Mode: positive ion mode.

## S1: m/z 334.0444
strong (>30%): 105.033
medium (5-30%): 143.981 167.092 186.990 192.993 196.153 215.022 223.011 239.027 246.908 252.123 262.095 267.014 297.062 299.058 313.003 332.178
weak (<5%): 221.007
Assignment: No annotation. RT 1.6 min.

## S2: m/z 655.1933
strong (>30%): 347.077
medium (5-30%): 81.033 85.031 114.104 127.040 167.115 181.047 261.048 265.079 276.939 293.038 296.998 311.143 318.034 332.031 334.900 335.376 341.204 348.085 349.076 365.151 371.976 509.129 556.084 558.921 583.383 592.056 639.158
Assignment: Ion formula C29H35O17+; adduct and structure open. This scan alone may not settle the call. Confidence 0.97. RT 2.7 min.
Peak assignments: 639.158 = C28H31O17+ (CH4 lost) | 509.129 = C23H25O13+ (C6H10O4 lost) | 365.151 = C26H21O2+ | 349.076 = C13H17O11+ | 347.077 = C17H15O8+ | 311.143 = C23H19O+ | 127.040 = C6H7O3+ | 81.033 = C5H5O+

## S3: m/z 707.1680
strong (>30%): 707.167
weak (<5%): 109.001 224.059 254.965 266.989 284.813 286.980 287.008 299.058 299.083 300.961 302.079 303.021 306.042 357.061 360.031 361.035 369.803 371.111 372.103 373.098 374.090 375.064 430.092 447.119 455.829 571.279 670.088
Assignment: Formula candidates: C32H35O16S+ (91% of fragment height). RT 12.1 min.

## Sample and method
Organism: Citrus sinensis
Instrument: maXis 4G
Extract: ethanol (100%)
Material: leaf
Data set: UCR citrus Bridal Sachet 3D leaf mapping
Keywords: citrus, orange, HLB, greening, leaf
MassIVE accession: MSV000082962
